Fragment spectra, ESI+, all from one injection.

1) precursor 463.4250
256.2627	100% C16H34NO+
257.2660	19%
338.3411	71% C22H44NO+
339.3447	13%
Ion formula probably C29H55N2O2+. Confidence 0.85. Elutes at 10.1 min.
Structure candidates for C29H54N2O2 [M+H]+, most likely first: N-cyclohexyl-N-(cyclohexylcarbamoyl)hexadecanamide, CCCCCCCCCCCCCCCC(=O)N(C(=O)NC1CCCCC1)C1CCCCC1 (0.31) | none of these (0.69)

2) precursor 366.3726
284.2947	100% C18H38NO+ (loss of C6H10)
285.2974	14%
366.3714	15% C24H48NO+ precursor
[M+H]+ of C24H47NO; a weak lead is N-cyclohexyloctadecanamide, CCCCCCCCCCCCCCCCCC(=O)NC1CCCCC1 or something close to it. Confidence 0.66. Elutes at 9.9 min.
Structure candidates for C24H47NO [M+H]+, most likely first: N-cyclohexyloctadecanamide, CCCCCCCCCCCCCCCCCC(=O)NC1CCCCC1 (0.66) | none of these (0.34)

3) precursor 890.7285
261.2210	4%
283.2638	100% C18H35O2+
284.2674	23%
309.2776	93% C20H37O2+
310.2823	27%
327.2885	4%
353.3052	5% C22H41O3+
595.4704	9%
597.4919	17%
598.4924	9%
722.6227	5%
887.5771	4%
887.6164	3%
888.5782	4%
Ion formula probably C50H100NO11+. Confidence 0.71. Elutes at 10.0 min.
Structure candidates for C50H96O11 [M+NH4]+, most likely first: CCCCCCCCC=CCCCCCCCC(=O)OCCOCCOCCOCCOCCOCCOCCOCCOC(=O)CCCCCCCCCCCCCCC (in silico) (0.20) | none of these (0.80)

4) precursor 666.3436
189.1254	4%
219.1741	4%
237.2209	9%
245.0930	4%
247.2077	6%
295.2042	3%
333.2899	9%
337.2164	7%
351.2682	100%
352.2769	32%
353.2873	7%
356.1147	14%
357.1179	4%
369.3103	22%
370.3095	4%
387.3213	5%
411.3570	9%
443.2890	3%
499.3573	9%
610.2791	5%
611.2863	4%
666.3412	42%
Ranked ion formulas (unconfirmed): C29H52N3O14+ (92% of fragment height). Elutes at 9.9 min.

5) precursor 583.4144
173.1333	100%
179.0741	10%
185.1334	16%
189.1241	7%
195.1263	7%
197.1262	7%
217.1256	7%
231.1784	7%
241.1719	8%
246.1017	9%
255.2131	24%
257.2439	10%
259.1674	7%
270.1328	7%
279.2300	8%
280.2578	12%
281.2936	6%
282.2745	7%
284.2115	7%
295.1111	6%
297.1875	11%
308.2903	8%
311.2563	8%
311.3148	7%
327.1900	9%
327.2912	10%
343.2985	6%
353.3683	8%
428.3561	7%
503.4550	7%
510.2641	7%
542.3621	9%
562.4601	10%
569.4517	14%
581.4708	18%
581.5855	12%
Ion formula probably C40H55O3+. This scan alone may not settle the call. Elutes at 10.1 min.

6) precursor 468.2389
175.1117	3%
189.1276	100% C13H17O+
190.1302	11%
300.0511	7% C15H10NO6+
301.2528	6%
356.1139	11% C19H18NO6+
357.1167	4%
412.1764	89% C23H26NO6+ (loss of C4H8)
413.1769	18%
414.1795	9%
468.2368	12% C27H34NO6+ precursor
Ion formula probably C27H34NO6+. This scan alone may not settle the call. Confidence 0.63. Elutes at 9.8 min.

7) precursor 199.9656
165.9803	14%
166.9847	100% C7H5NS2+•
167.0573	11%
167.9851	19%
168.9773	11%
179.8951	3%
183.0761	6%
198.0935	4%
199.9652	40% C7H6NS3+ precursor
Likely formula C7H5NS3 ([M+H]+, ion C7H6NS3+). This scan alone may not settle the call. Confidence 0.79. Elutes at 9.6 min.
Structure candidates for C7H5NS3 [M+H]+, most likely first: 2-(disulfanyl)-1,3-benzothiazole, SSc1nc2ccccc2s1 (0.21) | none of these (0.79)

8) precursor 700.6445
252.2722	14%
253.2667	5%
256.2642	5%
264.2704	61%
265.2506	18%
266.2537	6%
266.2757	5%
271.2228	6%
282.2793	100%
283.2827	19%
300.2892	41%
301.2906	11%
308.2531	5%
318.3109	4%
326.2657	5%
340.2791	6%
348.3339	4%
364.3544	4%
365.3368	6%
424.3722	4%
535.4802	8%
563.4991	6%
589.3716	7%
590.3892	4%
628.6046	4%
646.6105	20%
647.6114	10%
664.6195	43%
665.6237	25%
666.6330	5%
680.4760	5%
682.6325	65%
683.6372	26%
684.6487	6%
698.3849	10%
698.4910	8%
Ion formula C42H86NO6+; adduct and structure open. This scan alone may not settle the call. Elutes at 9.9 min.

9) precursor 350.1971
167.9934	100% C7H6NS2+
168.9980	23%
169.9918	5%
241.0244	7%
268.1425	7%
289.1241	7%
348.2721	6%
350.1967	3% C20H32NS2+ precursor
Likely formula C20H31NS2 ([M+H]+, ion C20H32NS2+). Confidence 0.72. Elutes at 10.0 min.

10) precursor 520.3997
190.1221	3%
191.1063	12% C12H15O2+
209.1164	4% C12H17O3+
219.0992	6%
232.1311	12%
250.1428	100% C14H20NO3+
251.0458	7%
251.1490	5%
278.1395	20% C15H20NO4+
279.1432	5%
296.1492	15% C15H22NO5+
297.1485	3%
377.1788	4%
408.2733	12% C23H38NO5+
409.2750	4%
520.4014	15% C31H54NO5+ precursor
Ion formula probably C31H54NO5+. This scan alone may not settle the call. Confidence 0.74. Elutes at 9.7 min.

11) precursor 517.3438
175.0169	3%
213.1621	7%
222.0409	3%
230.1897	3%
239.0959	3%
249.2567	3%
251.0482	4%
252.0533	4%
256.1301	4%
265.0623	100% C13H14O4P+
266.0656	9%
270.2112	3%
305.0847	3%
350.2824	8%
391.2024	41% C22H32O4P+
392.2040	10%
393.2173	3%
417.2280	4%
515.4471	6%
517.3379	11% C31H50O4P+ precursor
Likely formula C31H49O4P ([M+H]+, ion C31H50O4P+). Likely class: Organic phosphoric acids and derivatives. This scan alone may not settle the call. Confidence 0.81. Elutes at 10.0 min.
Structure candidates for C31H49O4P [M+H]+, most likely first: CC(C)OP(=O)(Oc1ccc(C(C)(C)C)cc1C(C)(C)C)Oc1ccc(C(C)(C)C)cc1C(C)(C)C (in silico) (0.11) | CCCOP(=O)(Oc1ccc(C(C)(C)C)cc1C(C)(C)C)Oc1ccc(C(C)(C)C)cc1C(C)(C)C (in silico) (0.05) | none of these (0.84)

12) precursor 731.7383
199.9676	8%
284.2942	17% C18H38NO+
340.3562	6% C22H46NO+
366.3728	100% C24H48NO+
367.3757	26%
589.5210	6%
590.5274	3%
591.5317	24%
592.5358	9%
Ion formula probably C48H95N2O2+. Confidence 0.78. Elutes at 9.8 min.

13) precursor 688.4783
216.1344	2%
223.0984	2%
251.0923	13% C13H15O5+
252.0937	3%
262.1497	2%
266.1423	1%
269.1031	2%
290.1322	2%
305.1721	1% C16H26NaO4+
308.1497	9% C16H22NO5+
309.1609	4%
310.1514	1%
319.2305	6% C23H29N+•
320.2205	2%
377.1878	2%
378.3072	1%
395.3222	2%
433.2598	1% C25H37O6+
514.3021	2%
516.3334	8%
517.3366	2%
544.4455	2%
547.4782	6%
548.4817	4% C36H63NNaO+
549.4969	2%
574.3348	2% C30H49NNaO8+
575.5084	1%
576.3483	11% C30H51NNaO8+
577.3547	3%
626.4387	2%
628.4531	20% C36H63NNaO6+ (loss of C2H4O2)
629.4586	10%
632.4533	1% C37H62NO7+ (loss of CH5NaO)
685.4767	1%
686.4627	8%
688.4750	100% C38H67NNaO8+ precursor
Ion formula probably C38H67NNaO8+. This scan alone may not settle the call. Confidence 0.68. Elutes at 9.7 min.

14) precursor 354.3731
228.2264	1%
256.2674	1%
270.2823	2%
284.2939	33% C18H38NO+ (loss of C5H10)
285.2983	7%
352.3091	1%
354.3727	100% C23H48NO+ precursor
Likely formula C23H47NO ([M+H]+, ion C23H48NO+). This scan alone may not settle the call. Confidence 0.83. Elutes at 9.6 min.

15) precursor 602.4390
181.0932	2%
181.1294	2%
186.1215	2%
190.0921	2%
207.0687	2%
213.1031	2%
217.1655	2%
225.1916	2%
227.0939	5% C14H13NO2+•
233.1294	2%
240.0632	2%
242.1130	2%
259.1196	2%
265.1265	2%
299.0721	2%
354.1157	2%
355.1082	2%
355.1317	3%
360.1739	2%
370.3234	2%
376.1749	4%
378.1830	5%
387.2507	2% C22H36NaO4+
434.2090	4%
488.2992	11% C26H43NNaO6+
489.3082	3%
490.3133	36% C26H45NNaO6+
491.3156	10%
492.3222	3%
545.3856	2%
577.3627	2%
585.4246	2%
599.5097	2%
600.4251	25%
600.5521	4%
602.4360	100% C34H61NNaO6+ precursor
Ion formula probably C34H61NNaO6+. This scan alone may not settle the call. Confidence 0.80. Elutes at 9.8 min.

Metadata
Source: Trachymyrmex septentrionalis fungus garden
Instrument: maXis
Sample: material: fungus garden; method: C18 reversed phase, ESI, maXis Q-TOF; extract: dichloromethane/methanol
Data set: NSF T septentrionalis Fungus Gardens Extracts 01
